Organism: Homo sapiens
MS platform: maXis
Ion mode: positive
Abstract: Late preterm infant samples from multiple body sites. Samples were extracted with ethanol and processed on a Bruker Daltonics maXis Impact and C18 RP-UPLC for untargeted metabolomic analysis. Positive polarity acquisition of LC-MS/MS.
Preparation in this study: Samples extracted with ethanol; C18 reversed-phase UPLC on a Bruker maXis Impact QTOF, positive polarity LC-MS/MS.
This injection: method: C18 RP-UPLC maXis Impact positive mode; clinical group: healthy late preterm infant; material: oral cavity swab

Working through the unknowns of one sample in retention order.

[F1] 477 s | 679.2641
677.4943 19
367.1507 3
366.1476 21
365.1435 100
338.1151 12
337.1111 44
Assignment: Candidate ion formulas, none certain: C33H43O15+ (score 0.32, explains 84%).

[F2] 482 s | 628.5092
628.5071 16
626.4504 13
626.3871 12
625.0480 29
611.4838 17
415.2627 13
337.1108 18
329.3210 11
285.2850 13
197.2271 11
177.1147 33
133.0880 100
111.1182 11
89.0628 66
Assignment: Losses from the precursor: NH3 to 611.4838. Fragments with one fitting formula: 111.1182 C8H15+.

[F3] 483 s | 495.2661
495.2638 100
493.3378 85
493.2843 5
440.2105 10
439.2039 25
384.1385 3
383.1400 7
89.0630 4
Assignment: Ion formula C30H40O4P+; adduct and structure open. A better scan would help confirm this.

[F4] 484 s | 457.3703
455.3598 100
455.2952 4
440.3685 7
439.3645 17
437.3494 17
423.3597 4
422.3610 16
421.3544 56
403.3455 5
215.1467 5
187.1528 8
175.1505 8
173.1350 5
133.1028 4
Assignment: Candidate ion formulas, none certain: C27H53O3S+ (score 0.21, explains 84%).

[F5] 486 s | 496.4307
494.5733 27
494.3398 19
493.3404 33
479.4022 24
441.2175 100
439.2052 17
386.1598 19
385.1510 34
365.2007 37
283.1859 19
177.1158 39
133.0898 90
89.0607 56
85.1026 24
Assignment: Losses from the precursor: NH3 to 479.4022. Fragments with one fitting formula: 89.0607 C4H9O2+, 85.1026 C6H13+. Possible markers: 89.0607 (polyethylene glycol unit).

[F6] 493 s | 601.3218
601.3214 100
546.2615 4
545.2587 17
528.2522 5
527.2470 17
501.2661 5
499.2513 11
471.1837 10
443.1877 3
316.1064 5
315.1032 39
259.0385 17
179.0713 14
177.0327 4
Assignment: Candidate ion formulas, none certain: C30H49O12+ (score 0.34, explains 94%). Losses from the precursor: C4H8 to 545.2587.

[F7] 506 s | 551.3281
551.3276 100 precursor
549.4066 2
549.3152 5
496.2698 1
495.2680 6 C29H36FN2O4+ (C4H8 lost)
478.2559 3
477.2509 11 C29H34FN2O3+ (C4H10O lost)
452.2782 1
451.2734 4
450.2628 2
449.2617 6
421.1918 2 C25H26FN2O3+ (C8H18O lost)
338.1140 1
337.1100 1
Assignment: Ion C33H44FN2O4+, likely [M+H]+ of C33H43FN2O4; structure open. A better scan would help confirm this. Confidence 0.71.
Candidates for C33H43FN2O4 [M+H]+, with the chance of each: 0.27 Cc1nc2c(cc(C3CCC(C)(C)CC3)n2C)c(-c2cc(F)c3c(c2C)CCCO3)c1C(OC(C)(C)C)C(=O)O | 0.73 not listed

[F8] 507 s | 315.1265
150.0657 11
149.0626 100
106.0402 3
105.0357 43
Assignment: Best ion formula, uncertain: C18H19O5+. Much of the strong signal is not assigned to this ion.

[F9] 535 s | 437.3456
437.3456 100 precursor
419.3373 4
287.2402 5 C20H31O+ (C10H14O lost)
235.1737 2
233.1916 3 C16H25O+
215.1789 2 C16H23+
191.1838 2
189.1637 2 C14H21+
177.1663 4
175.1514 2
173.1374 3
149.0952 2 C10H13O+
135.1171 4 C10H15+
95.0862 2 C7H11+
Assignment: Ion formula C30H45O2+; adduct and structure open. Likely class: Prenol lipids. A better scan would help confirm this. Confidence 0.98.
Candidates for C30H44O2 [M+H]+, with the chance of each: 0.05 CC1CCC2(C)CCC3(C)C(=CC(=O)C4C5(C)C=CC(=O)C(C)(C)C5CCC43C)C2C1C (in silico) | 0.05 CC1(C)CCC2(C)CCC3(C)C(=CC(=O)C4C5(C)C=CC(=O)C(C)(C)C5CCC43C)C2C1 (in silico) | 0.90 not listed

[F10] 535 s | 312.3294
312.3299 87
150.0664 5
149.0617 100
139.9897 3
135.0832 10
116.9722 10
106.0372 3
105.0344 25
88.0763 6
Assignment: Ion formula C20H42NO+; adduct and structure open. A better scan would help confirm this. Much of the strong signal is not assigned to this ion.

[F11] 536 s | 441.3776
441.3777 100 precursor
438.3506 5
423.3654 4 C30H47O+ (H2O lost)
287.2403 10 C20H31O+ (C10H18O lost)
235.1733 5
233.1917 3 C16H25O+
191.1816 2 C14H23+
189.1655 3 C14H21+
177.1663 4
149.1349 3
149.0975 5 C10H13O+
137.1338 2 C10H17+
135.1185 5 C10H15+
121.1020 3 C9H13+
Assignment: Best ion formula, uncertain: C30H49O2+. A better scan would help confirm this. Confidence 0.76.
Candidates for C30H48O2 [M+H]+, with the chance of each: 0.11 11-oxo-alpha-amyrin, CC1CCC2(C)CCC3(C)C(=CC(=O)C4C5(C)CCC(O)C(C)(C)C5CCC43C)C2C1C | 0.09 11-oxo-beta-amyrin, CC1(C)CCC2(C)CCC3(C)C(=CC(=O)C4C5(C)CCC(O)C(C)(C)C5CCC43C)C2C1 | 0.80 not listed

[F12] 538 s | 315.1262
313.3351 7
312.3335 3
150.0661 13
149.0616 100 C9H9O2+ (C9H10O3 lost)
106.0383 5
105.0339 40 C7H5O+
Assignment: [M+H]+ of C18H18O5; probably Diethylene glycol dibenzoate, O=C(OCCOCCOC(=O)c1ccccc1)c1ccccc1 or a near isomer. Confidence 0.89.
Candidates for C18H18O5 [M+H]+, with the chance of each: 0.45 Diethylene glycol dibenzoate, O=C(OCCOCCOC(=O)c1ccccc1)c1ccccc1 | 0.55 not listed

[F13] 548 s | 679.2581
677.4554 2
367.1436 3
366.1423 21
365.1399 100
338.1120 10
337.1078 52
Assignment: Candidate ion formulas, none certain: C31H44NaO15+ (score 0.10, explains 95%).

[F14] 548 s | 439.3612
439.3618 100 precursor
421.3540 4
301.2162 5 C20H29O2+ (C10H18 lost)
287.2397 4 C20H31O+ (C10H16O lost)
233.1933 4
191.1464 3
189.1655 4 C14H21+
175.1503 5 C13H19+
149.0959 4 C10H13O+
147.1168 4 C11H15+
137.1351 4
123.1219 3
121.1033 4
109.1026 3 C8H13+
Assignment: Best ion formula, uncertain: C30H47O2+. Confidence 0.55.

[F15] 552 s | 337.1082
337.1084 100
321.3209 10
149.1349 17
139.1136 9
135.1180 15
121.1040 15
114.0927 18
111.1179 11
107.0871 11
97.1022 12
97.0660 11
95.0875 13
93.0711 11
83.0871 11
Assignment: Best ion formula, uncertain: C18H18NaO5+. A better scan would help confirm this.

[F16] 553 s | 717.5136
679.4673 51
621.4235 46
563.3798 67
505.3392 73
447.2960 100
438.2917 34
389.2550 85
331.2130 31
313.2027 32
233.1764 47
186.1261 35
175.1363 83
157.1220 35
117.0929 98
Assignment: Fragments with one fitting formula: 117.0929 C6H13O2+.

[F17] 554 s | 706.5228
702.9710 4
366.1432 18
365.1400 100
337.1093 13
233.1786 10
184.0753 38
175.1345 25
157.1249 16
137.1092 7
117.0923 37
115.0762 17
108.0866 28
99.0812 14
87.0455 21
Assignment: Fragments with one fitting formula: 137.1092 C8H13N2+, 87.0455 C4H7O2+.

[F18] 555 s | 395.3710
395.3713 53 precursor
173.1340 29 C13H17+
161.1352 28
159.1193 81
157.1032 22
147.1185 52 C11H15+
145.1027 100 C11H13+
133.1031 40 C10H13+
131.0874 29 C10H11+
119.0875 20 C9H11+
109.1027 28 C8H13+
107.0863 20 C8H11+
95.0869 23 C7H11+
81.0707 27 C6H9+
Assignment: Ion C29H47+, likely [M+H-2H2O]+ of C29H50O2; structure open. Likely class: Steroids and steroid derivatives. Confidence 0.90.

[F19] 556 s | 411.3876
395.3703 8
267.2739 6
213.1658 7
161.1366 11
159.1176 13 C12H15+
110.1052 14
109.1018 100 C8H13+
95.0875 8
81.0705 9 C6H9+
Assignment: Ion C26H51O3+, likely [M+H]+ of C26H50O3; structure open. A better scan would help confirm this. Confidence 0.84.

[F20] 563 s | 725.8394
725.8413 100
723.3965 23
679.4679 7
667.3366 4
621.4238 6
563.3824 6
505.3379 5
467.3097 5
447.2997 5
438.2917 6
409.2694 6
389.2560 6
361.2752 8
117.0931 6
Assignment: No annotation.

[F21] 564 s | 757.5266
757.5260 100 precursor
680.4625 1
679.4675 2
621.4245 3
563.3806 2
505.3403 3
447.3018 4
389.2540 2
331.2133 2
233.1779 1
184.0738 2
175.1344 2
157.1237 1 C9H17O2+
117.0935 3
Assignment: Best ion formula, uncertain: C42H75N2NaO6P+. Another ion of the same compound would help confirm this. Confidence 0.87.

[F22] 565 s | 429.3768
429.3764 100 precursor
412.3646 8
411.3663 27 C29H47O+ (H2O lost)
393.3576 9
175.1142 16
163.1133 8 C11H15O+
159.1185 9 C12H15+
149.1347 6
145.1021 6 C11H13+
135.1170 7 C10H15+
123.1178 7 C9H15+
109.1017 13 C8H13+
105.0721 6
95.0864 12 C7H11+
Assignment: Best ion formula, uncertain: C29H49O2+. Confidence 0.65.

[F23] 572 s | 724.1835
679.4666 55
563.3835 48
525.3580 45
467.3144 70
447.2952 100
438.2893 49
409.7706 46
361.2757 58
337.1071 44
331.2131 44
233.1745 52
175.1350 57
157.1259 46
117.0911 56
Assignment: Unknown.

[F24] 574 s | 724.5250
563.3771 54
505.3373 64
467.3123 62 C23H48O7P+
447.2960 100
438.2896 93
409.2717 92 C20H42O6P+
389.2579 55
361.2794 100
337.1158 49
233.1765 69 C12H25O4+
186.1262 60 C13H16N+
175.1341 69 C9H19O3+
117.0917 88 C6H13O2+
99.0825 57
Assignment: Ion formula C41H75NO7P+; adduct and structure open. Likely class: Glycerophospholipids. A better scan would help confirm this. Confidence 0.91.

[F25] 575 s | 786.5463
786.5476 100 precursor
737.5099 2
679.4648 3
621.4230 3
563.3759 1
505.3398 4
447.3003 3
389.2581 2
337.1076 2
186.1261 3
184.0743 2
175.1348 3 C9H19O3+
157.1026 2 C12H13+
117.0915 2 C6H13O2+
Assignment: A weak lead: PC O-36:6, C44H78NO7P, [M+Na]+. Another ion of the same compound would help confirm this. Confidence 0.68.

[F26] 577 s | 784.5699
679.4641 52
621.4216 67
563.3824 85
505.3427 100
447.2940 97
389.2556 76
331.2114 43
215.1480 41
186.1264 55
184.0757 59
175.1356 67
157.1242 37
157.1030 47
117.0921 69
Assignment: Fragments with one fitting formula: 157.1242 C9H17O2+.

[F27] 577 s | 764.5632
367.2744 16
337.1085 15
309.2319 9
233.1786 26
175.1351 88
166.1289 18
159.1398 9 C9H19O2+
157.1241 53 C9H17O2+
137.1090 28
117.0918 100 C6H13O2+
115.0766 35 C6H11O2+
108.0874 78
99.0816 26 C6H11O+
87.0451 43 C4H7O2+
Assignment: Likely the lipid PC O-36:6 (C44H78NO7P, [M+H]+). A better scan would help confirm this. Confidence 0.70.

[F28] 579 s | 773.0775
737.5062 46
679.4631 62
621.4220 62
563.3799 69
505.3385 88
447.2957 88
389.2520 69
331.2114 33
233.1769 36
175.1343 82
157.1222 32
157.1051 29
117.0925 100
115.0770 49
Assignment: Fragments with one fitting formula: 115.0770 C6H11O2+.

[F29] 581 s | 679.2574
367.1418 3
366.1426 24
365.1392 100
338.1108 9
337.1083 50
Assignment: Candidate ion formulas, none certain: C33H43O15+ (score 0.36, explains 93%); C31H44NaO15+ (score 0.11, explains 96%).
